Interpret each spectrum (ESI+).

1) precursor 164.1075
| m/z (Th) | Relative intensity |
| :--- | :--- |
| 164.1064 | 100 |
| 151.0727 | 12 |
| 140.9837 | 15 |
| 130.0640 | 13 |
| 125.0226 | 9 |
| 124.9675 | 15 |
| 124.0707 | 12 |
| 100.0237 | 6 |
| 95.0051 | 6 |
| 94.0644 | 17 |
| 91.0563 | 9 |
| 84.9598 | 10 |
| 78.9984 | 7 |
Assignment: Ion formula probably C10H14NO+. A better scan would help confirm this. Eluted at 294 s.

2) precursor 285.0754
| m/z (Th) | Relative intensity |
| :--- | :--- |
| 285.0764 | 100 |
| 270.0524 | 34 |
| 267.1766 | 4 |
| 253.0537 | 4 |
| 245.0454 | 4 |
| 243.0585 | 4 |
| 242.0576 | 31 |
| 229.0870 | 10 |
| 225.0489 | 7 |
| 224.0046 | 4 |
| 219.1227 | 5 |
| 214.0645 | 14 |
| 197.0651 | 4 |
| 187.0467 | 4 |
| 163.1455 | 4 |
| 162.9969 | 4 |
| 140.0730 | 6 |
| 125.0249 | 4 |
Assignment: Ion formula probably C16H13O5+. Confidence 0.84. Eluted at 296 s.
Possible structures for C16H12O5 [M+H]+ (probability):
Prunetin, COc1cc(O)c2c(=O)c(-c3ccc(O)cc3)coc2c1 (7%)
biochanin A, COc1ccc(-c2coc3cc(O)cc(O)c3c2=O)cc1 (4%)
none of these (89%)
Peak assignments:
m/z 285.0764 precursor
m/z 270.0524 C15H10O5+•
m/z 245.0454 C13H9O5+ loss of C3H4
m/z 242.0576 C14H10O4+•
m/z 229.0870 C14H13O3+ loss of C2O2

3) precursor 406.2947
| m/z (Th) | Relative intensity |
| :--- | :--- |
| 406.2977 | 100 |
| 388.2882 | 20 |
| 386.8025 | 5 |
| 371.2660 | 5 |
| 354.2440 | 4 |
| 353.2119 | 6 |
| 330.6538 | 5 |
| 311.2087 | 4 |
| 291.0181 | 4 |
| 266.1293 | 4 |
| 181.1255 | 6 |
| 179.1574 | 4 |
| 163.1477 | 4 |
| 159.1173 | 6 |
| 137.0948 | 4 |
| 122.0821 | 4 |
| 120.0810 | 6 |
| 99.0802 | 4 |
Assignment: Ion formula probably C24H40NO4+. A better scan would help confirm this. Eluted at 298 s.

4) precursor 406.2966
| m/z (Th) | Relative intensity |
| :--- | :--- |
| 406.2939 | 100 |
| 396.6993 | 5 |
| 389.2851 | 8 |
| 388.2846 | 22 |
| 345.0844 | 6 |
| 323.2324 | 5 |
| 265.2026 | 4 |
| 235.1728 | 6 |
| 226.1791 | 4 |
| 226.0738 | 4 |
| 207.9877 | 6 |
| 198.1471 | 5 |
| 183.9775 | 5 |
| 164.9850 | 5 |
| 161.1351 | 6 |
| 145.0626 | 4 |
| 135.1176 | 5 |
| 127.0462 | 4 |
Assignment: Small ions: 135.1176 C10H15+. Eluted at 298 s.

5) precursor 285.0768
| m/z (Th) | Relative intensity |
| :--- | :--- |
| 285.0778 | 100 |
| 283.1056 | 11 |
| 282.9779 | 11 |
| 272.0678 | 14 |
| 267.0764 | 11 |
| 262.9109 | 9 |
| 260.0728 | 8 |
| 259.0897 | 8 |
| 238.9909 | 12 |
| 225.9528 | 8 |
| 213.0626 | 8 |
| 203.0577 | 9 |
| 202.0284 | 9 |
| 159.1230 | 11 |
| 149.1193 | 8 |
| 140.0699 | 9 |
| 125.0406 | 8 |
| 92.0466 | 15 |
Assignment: The ion is C16H13O5+. A better scan would help confirm this. Eluted at 298 s.

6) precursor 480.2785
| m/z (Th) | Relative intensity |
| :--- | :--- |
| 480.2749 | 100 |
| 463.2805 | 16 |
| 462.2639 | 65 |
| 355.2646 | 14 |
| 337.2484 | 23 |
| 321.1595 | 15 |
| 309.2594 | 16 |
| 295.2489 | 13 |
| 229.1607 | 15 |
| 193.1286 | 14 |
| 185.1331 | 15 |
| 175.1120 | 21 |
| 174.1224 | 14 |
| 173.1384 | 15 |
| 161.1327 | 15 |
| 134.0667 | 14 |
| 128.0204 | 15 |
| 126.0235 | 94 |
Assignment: Small ions: 161.1327 C12H17+. Eluted at 302 s.

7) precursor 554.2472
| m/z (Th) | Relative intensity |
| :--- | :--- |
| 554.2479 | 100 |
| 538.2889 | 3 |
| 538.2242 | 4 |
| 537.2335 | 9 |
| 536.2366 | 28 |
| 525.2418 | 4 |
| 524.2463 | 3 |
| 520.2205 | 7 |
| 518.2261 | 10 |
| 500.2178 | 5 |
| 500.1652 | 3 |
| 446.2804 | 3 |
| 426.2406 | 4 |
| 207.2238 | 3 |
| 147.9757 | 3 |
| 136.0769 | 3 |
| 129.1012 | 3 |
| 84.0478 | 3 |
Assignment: Precursor loses H2O to 536.2366, 2 H2O to 518.2261. Eluted at 302 s.

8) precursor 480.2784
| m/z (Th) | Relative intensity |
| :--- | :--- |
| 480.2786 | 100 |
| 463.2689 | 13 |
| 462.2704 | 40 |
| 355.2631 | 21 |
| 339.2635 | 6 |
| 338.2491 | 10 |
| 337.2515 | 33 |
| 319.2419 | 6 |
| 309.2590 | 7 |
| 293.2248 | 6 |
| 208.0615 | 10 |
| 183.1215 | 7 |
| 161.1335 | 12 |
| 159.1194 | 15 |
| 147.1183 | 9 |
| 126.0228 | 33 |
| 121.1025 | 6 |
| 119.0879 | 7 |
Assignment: The ion is C26H42NO5S+. Eluted at 305 s.

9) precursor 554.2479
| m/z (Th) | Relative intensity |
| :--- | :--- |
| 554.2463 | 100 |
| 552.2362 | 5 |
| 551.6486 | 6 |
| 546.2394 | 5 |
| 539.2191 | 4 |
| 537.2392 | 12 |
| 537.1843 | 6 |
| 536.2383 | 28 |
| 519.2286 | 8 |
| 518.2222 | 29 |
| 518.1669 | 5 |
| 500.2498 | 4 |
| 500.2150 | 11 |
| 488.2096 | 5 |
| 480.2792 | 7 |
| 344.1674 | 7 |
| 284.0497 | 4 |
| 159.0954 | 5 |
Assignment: Precursor loses H2O to 536.2383. Eluted at 308 s.

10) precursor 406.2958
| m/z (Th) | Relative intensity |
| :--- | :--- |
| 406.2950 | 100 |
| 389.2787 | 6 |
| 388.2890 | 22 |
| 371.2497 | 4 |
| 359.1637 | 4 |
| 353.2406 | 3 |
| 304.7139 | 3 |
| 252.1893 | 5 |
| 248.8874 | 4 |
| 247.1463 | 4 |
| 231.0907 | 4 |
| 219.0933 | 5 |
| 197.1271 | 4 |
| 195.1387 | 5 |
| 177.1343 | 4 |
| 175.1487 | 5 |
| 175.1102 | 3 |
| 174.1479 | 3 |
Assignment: Ion formula probably C24H40NO4+. A better scan would help confirm this. Eluted at 308 s.

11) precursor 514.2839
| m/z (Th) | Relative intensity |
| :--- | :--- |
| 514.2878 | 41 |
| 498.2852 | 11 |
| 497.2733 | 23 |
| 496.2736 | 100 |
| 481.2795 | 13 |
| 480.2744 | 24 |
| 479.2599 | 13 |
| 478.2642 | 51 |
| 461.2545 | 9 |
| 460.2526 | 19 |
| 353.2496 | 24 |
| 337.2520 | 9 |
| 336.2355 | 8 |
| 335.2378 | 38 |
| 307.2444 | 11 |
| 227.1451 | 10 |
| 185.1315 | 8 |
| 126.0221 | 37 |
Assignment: C26H44NO7S+; most likely C26H43NO7S as [M+H]+. No structure assigned. Class: Steroids and steroid derivatives. Confidence 0.85. Eluted at 311 s.
Possible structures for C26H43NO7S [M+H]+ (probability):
CC(CCC(=O)NCCS(=O)(=O)O)C1CCC2C3C(=O)C(O)C4CC(O)CCC4(C)C3CCC12C (in silico) (11%)
7-oxo-taurodeoxycholate, CC(CCC(=O)NCCS(=O)(=O)O)C1CCC2C3C(=O)CC4CC(O)CCC4(C)C3CC(O)C12C (9%)
none of these (80%)
Peak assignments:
m/z 514.2878 precursor
m/z 496.2736 C26H42NO6S+ loss of H2O
m/z 478.2642 C26H40NO5S+ loss of 2 H2O
m/z 460.2526 C26H38NO4S+ loss of 3 H2O
m/z 353.2496 C24H33O2+
m/z 336.2355 C20H34NOS+
m/z 335.2378 C24H31O+
m/z 126.0221 C2H8NO3S+

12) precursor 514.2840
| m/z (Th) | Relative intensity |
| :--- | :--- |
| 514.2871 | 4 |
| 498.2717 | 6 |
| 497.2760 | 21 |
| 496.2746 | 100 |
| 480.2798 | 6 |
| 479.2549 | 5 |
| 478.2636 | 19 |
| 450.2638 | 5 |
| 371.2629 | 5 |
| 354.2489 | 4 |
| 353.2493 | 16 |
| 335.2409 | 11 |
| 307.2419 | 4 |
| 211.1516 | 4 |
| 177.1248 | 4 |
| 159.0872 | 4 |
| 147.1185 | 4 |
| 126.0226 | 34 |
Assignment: C26H44NO7S+; most likely C26H43NO7S as [M+H]+. No structure assigned. Class: Steroids and steroid derivatives. Confidence 0.83. Eluted at 315 s.
Possible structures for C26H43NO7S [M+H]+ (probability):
CC(CCC(=O)NCCS(=O)(=O)O)C1CCC2C3C(=O)C(O)C4CC(O)CCC4(C)C3CCC12C (in silico) (11%)
7-oxo-taurodeoxycholate, CC(CCC(=O)NCCS(=O)(=O)O)C1CCC2C3C(=O)CC4CC(O)CCC4(C)C3CC(O)C12C (9%)
none of these (80%)
Peak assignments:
m/z 514.2871 precursor
m/z 496.2746 C26H42NO6S+ loss of H2O
m/z 478.2636 C26H40NO5S+ loss of 2 H2O
m/z 371.2629 C21H39O3S+
m/z 354.2489 C16H36NO7+
m/z 353.2493 C24H33O2+
m/z 335.2409 C21H35OS+
m/z 307.2419 C23H31+
m/z 211.1516 C13H23S+
m/z 126.0226 C2H8NO3S+

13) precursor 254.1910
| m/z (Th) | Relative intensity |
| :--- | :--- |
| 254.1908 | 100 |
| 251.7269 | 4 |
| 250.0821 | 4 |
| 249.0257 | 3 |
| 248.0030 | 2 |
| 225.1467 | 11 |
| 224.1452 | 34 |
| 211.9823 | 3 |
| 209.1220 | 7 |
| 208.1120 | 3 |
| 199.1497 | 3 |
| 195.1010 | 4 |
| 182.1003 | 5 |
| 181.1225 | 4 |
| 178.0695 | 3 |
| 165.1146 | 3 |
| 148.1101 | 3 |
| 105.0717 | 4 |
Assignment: Ion formula probably C18H24N+. A better scan would help confirm this. Eluted at 318 s.

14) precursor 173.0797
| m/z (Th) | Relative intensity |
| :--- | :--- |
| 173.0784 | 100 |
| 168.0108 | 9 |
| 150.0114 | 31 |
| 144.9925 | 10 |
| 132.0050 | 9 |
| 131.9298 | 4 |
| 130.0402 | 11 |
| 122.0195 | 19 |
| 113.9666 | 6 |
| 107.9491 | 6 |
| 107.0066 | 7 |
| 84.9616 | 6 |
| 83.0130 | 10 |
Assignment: Small ions: 83.0130 C4H3O2+. Eluted at 319 s.

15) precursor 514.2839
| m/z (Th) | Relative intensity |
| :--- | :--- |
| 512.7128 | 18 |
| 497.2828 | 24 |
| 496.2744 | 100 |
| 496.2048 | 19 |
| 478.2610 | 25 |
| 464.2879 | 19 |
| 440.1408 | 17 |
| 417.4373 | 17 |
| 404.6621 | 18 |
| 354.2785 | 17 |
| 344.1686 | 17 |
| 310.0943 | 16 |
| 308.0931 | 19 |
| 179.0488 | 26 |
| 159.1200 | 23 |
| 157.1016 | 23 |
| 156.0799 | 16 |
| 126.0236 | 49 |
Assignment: Ion formula probably C26H44NO7S+. Eluted at 319 s.

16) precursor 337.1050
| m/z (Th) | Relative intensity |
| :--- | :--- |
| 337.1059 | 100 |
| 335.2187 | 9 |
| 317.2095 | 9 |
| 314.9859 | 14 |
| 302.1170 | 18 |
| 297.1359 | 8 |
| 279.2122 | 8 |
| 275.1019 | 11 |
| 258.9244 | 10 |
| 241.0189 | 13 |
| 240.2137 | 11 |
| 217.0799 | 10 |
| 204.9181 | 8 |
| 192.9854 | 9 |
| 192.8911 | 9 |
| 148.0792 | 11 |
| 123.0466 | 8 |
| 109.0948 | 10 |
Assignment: Ion formula probably C18H18NaO5+. Eluted at 319 s.

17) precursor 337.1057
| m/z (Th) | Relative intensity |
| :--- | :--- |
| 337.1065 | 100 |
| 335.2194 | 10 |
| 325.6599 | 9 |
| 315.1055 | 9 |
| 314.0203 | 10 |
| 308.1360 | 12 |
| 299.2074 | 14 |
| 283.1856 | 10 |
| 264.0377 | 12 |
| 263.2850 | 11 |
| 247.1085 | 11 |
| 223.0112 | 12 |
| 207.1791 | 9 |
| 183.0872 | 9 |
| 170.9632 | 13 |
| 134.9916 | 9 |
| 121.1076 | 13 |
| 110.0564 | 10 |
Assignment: Ion formula probably C18H18NaO5+. A better scan would help confirm this. Eluted at 323 s.

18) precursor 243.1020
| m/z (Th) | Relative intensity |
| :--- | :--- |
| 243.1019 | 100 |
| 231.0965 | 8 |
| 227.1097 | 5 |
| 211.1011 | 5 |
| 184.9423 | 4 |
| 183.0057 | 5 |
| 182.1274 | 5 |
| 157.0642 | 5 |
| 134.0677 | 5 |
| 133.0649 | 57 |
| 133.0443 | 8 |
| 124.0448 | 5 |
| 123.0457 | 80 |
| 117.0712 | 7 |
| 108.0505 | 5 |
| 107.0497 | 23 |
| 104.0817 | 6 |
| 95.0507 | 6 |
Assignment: Small ions: 107.0497 C7H7O+, 104.0817 C3H10N3O+. Eluted at 325 s.

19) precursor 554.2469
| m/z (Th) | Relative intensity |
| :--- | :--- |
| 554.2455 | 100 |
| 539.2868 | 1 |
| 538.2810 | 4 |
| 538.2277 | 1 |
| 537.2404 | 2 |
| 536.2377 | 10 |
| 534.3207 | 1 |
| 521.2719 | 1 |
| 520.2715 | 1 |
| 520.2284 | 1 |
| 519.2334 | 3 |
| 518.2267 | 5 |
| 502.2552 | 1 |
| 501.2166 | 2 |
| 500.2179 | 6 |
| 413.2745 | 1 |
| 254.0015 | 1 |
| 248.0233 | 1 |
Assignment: Precursor loses H2O to 536.2377, 2 H2O to 518.2267. Eluted at 336 s.

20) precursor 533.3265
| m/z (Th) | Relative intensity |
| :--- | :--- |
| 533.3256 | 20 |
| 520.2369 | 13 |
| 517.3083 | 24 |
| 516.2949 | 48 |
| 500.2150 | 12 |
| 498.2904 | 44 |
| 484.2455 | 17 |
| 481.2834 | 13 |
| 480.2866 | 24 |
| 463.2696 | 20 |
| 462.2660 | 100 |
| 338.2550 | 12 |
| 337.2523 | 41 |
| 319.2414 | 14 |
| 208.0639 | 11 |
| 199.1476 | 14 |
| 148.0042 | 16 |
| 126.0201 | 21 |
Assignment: [M+NH4]+ of C26H45NO7S; a weak lead is Taurocholic acid, CC(CCC(=O)NCCS(=O)(=O)O)C1CCC2C3C(O)CC4CC(O)CCC4(C)C3CC(O)C12C or something close to it. Class: Steroids and steroid derivatives. A better scan would help confirm this. Confidence 0.52. Eluted at 337 s.
Possible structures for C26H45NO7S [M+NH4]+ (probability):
Taurocholic acid, CC(CCC(=O)NCCS(=O)(=O)O)C1CCC2C3C(O)CC4CC(O)CCC4(C)C3CC(O)C12C (7%)
CC(CCC(=O)NCCS(=O)(=O)O)C1CCC2C3(O)CCC4CC(O)CCC4(C)C3CC(O)C12C (5%)
CC(CCC(=O)NCCS(=O)(=O)O)C1CCC2C3CC(O)C4CC(O)CCC4(C)C3CC(O)C12C (4%)
taurohyocholic acid, CC(CCC(=O)NCCS(=O)(=O)O)C1CCC2C3C(O)C(O)C4CC(O)CCC4(C)C3CCC12C (3%)
none of these (81%)
Peak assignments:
m/z 533.3256 precursor
m/z 517.3083 C26H47NO7S+•
m/z 498.2904 C26H44NO6S+ loss of H2O + NH3
m/z 337.2523 C16H37N2O3S+
m/z 319.2414 C16H35N2O2S+
m/z 208.0639 C7H14NO4S+

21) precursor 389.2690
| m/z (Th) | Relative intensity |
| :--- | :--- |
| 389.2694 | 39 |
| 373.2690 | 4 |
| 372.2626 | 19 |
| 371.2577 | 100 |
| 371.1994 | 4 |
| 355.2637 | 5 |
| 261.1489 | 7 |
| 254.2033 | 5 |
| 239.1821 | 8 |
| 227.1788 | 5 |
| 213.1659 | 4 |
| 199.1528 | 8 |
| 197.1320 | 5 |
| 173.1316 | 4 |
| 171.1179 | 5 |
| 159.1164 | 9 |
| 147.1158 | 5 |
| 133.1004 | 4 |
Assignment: C24H37O4+; most likely C24H36O4 as [M+H]+. No structure assigned. Eluted at 342 s.

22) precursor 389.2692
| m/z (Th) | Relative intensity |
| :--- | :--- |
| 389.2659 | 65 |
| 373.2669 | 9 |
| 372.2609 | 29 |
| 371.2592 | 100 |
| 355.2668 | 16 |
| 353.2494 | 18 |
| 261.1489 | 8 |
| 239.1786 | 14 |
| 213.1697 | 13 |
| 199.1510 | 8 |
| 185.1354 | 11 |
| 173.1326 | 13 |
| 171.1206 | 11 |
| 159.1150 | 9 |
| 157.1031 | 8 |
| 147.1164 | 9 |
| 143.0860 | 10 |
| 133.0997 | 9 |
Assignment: Ranked ion formulas (unconfirmed): C24H37O4+, score 0.87. If C24H37O4+: fragment formulas: 371.2592 C24H35O3+, 353.2494 C24H33O2+, 261.1489 C16H21O3+, 173.1326 C13H17+, 147.1164 C11H15+, 143.0860 C11H11+. Precursor loses H2O to 371.2592, 2 H2O to 353.2494. Eluted at 343 s.

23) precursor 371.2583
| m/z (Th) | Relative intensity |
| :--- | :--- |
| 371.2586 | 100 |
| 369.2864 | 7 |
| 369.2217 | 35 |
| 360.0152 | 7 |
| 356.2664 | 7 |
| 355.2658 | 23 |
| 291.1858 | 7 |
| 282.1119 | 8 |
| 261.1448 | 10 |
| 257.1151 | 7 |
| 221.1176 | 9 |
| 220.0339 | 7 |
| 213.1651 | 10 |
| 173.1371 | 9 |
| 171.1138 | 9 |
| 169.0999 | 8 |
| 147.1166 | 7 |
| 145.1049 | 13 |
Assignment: Ion formula probably C24H35O3+. Eluted at 343 s.

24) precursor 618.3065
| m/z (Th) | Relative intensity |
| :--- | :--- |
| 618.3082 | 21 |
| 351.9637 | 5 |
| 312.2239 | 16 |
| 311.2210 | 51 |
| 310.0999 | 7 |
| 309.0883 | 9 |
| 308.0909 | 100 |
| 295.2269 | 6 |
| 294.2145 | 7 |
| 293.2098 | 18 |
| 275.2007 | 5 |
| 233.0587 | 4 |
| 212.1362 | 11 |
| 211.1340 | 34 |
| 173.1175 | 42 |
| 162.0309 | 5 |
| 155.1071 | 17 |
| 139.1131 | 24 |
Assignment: Small ions: 173.1175 C9H17O3+, 155.1071 C9H15O2+. Eluted at 345 s.

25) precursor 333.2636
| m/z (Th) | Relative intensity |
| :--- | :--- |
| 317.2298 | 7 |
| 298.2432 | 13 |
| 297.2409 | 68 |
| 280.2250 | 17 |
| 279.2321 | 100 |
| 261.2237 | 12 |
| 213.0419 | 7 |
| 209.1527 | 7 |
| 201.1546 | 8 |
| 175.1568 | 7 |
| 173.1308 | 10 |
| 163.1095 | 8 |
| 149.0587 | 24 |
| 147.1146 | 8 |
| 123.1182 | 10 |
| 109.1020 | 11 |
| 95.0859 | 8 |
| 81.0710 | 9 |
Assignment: Ion formula probably C18H37O5+. Eluted at 347 s.

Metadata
Organism or sample type: Mus musculus
Acquired on: Bruker impact HD (Q-TOF)
Preparation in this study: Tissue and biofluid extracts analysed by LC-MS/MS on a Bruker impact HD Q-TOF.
Material: colon
Time: embryonic day 17.5
Treatment: saline (vehicle control)
Project: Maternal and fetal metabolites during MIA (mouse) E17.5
Tags: Microbiome, pregnancy, fetomaternal
